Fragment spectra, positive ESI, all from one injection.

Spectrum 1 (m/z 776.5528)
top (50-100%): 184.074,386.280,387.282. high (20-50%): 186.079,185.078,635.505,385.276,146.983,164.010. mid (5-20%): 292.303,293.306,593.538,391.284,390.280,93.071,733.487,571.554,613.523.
Ion formula probably C45H77NO7P+. What was isolated is the M+2 isotope of that ion. Observed at 1199 s.

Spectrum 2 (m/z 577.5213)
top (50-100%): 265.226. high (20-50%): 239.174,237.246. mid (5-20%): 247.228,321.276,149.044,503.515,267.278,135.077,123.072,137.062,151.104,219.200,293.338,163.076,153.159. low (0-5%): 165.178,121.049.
Ion formula C37H69O4+; adduct and structure open. A better scan would help confirm this. Much of the strong signal is not assigned to this ion. Observed at 1268 s.

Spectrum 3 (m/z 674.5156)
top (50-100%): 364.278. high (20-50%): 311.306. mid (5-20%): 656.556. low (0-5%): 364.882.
Ion formula probably C37H73NO7P+. A better scan would help confirm this. Confidence 0.78. Observed at 1220 s.

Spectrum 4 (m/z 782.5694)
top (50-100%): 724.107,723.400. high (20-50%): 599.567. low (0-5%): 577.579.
Ion formula probably C42H82NNaO8P+. A better scan would help confirm this. Much of the strong signal is not assigned to this ion. Observed at 1232 s.

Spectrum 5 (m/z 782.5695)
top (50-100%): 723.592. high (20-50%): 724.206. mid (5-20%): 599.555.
Ion formula probably C42H82NNaO8P+. A better scan would help confirm this. Observed at 1242 s.

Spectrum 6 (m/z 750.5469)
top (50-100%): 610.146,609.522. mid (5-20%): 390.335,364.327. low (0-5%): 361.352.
Ion formula probably C43H77NO7P+. A better scan would help confirm this. Observed at 1209 s.

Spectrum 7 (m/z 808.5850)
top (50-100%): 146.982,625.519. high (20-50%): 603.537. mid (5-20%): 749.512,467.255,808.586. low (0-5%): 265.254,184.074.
Ion formula probably C44H84NNaO8P+. Class: Glycerophospholipids. A better scan would help confirm this. Confidence 0.75. Observed at 1255 s.
Assigned peaks: 808.586 C44H84NNaO8P+ (precursor); 749.512 C41H75NaO8P+; 467.255 C23H41NaO6P+; 265.254 C18H33O+; 146.982 C2H5NaO4P+

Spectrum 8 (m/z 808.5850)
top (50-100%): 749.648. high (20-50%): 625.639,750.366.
Ion formula C44H84NNaO8P+; adduct and structure open. A better scan would help confirm this. Much of the strong signal is not assigned to this ion. Observed at 1247 s.

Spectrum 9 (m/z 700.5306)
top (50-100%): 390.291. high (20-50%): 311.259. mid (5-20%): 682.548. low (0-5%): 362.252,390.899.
Ion formula probably C39H75NO7P+. Class: Glycerophospholipids. Confidence 0.87. Observed at 1227 s.
Assigned peaks: 311.259 C19H35O3+

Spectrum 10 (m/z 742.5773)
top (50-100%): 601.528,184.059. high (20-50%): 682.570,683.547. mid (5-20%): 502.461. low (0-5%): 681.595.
Ion formula probably C42H81NO7P+. A better scan would help confirm this. Observed at 1216 s.

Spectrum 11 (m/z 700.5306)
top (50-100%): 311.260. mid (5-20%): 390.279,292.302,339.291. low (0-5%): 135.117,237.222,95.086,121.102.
Likely the lipid PE O-34:3 (C39H74NO7P, [M+H]+). Confidence 0.89. Observed at 1227 s.
Assigned peaks: 390.279 C20H41NO4P+; 339.291 C21H39O3+; 311.260 C19H35O3+; 292.302 C20H38N+

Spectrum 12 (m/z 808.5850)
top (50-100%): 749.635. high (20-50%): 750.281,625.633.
Ion formula probably C44H84NNaO8P+. A better scan would help confirm this. Much of the strong signal is not assigned to this ion. Observed at 1255 s.

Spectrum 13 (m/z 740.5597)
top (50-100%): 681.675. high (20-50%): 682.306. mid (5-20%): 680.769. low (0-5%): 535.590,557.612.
Ion formula probably C40H80NNaO7P+. A better scan would help confirm this. Much of the strong signal is not assigned to this ion. Observed at 1199 s.

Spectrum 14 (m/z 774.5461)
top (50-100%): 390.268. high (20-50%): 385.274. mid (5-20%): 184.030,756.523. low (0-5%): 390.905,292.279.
Ion formula probably C45H77NO7P+. A better scan would help confirm this. Observed at 1206 s.

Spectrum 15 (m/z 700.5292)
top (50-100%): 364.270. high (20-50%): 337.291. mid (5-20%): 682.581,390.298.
Ion formula C39H75NO7P+; adduct and structure open. A better scan would help confirm this. Observed at 1244 s.

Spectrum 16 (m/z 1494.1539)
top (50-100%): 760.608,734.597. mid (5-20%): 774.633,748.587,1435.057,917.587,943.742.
Ion formula probably C80H164N2NaO16P2+. This ion alone may not settle the call. Much of the strong signal is not assigned to this ion. Observed at 1229 s.

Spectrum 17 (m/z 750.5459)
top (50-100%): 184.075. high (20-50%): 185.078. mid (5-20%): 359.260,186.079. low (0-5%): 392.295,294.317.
Ion formula probably C43H77NO7P+. Class: Glycerophospholipids. Confidence 0.82. Observed at 1260 s.
Assigned peaks: 359.260 C23H35O3+; 184.075 C5H15NO4P+

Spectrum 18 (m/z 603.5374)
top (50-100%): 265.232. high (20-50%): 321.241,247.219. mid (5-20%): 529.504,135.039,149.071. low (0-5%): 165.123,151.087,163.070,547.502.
Ion formula probably C39H71O4+. A better scan would help confirm this. Much of the strong signal is not assigned to this ion. Observed at 1267 s.

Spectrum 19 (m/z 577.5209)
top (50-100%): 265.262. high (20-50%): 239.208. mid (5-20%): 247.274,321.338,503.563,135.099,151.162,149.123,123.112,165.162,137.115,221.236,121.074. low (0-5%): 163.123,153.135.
Ion formula C37H69O4+; adduct and structure open. A better scan would help confirm this. Much of the strong signal is not assigned to this ion. Observed at 1260 s.

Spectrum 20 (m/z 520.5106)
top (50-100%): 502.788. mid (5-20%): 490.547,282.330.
Likely inorganic or metal-containing ion. A better scan would help confirm this. Confidence 0.78. Observed at 1257 s.

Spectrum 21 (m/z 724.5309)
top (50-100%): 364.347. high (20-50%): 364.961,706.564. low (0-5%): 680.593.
Ion formula C41H75NO7P+; adduct and structure open. A better scan would help confirm this. Much of the strong signal is not assigned to this ion. Observed at 1217 s.

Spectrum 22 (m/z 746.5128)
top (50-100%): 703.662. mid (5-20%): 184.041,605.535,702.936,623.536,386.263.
Ion formula probably C41H74NNaO7P+. A better scan would help confirm this. Much of the strong signal is not assigned to this ion. Observed at 1222 s.

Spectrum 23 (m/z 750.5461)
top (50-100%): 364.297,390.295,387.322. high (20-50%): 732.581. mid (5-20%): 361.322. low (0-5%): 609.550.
Ion formula probably C43H77NO7P+. A better scan would help confirm this. Observed at 1232 s.

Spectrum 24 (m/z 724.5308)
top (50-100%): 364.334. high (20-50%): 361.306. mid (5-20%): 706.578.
A weak lead: PE 36:3, C41H76NO8P, [M+H-H2O]+. A better scan would help confirm this. Confidence 0.68. Observed at 1225 s.

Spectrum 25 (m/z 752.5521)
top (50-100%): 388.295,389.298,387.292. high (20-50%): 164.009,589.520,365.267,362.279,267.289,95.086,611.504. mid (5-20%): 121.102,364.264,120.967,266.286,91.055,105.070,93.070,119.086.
Low-mass fragments fit 121.102 C9H13+, 119.086 C9H11+, 105.070 C8H9+, 95.086 C7H11+, 93.070 C7H9+, 91.055 C7H7+. Observed at 1227 s.

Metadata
Sample origin: Homo sapiens
Mass spectrometer: LTQ Orbitrap Velos
Preparation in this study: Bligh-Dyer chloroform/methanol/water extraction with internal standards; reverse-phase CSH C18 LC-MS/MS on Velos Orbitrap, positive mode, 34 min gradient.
Sample: material: cells; time: 48 h; treatment: viral protein N plasmid; strain: HEK293T
Title: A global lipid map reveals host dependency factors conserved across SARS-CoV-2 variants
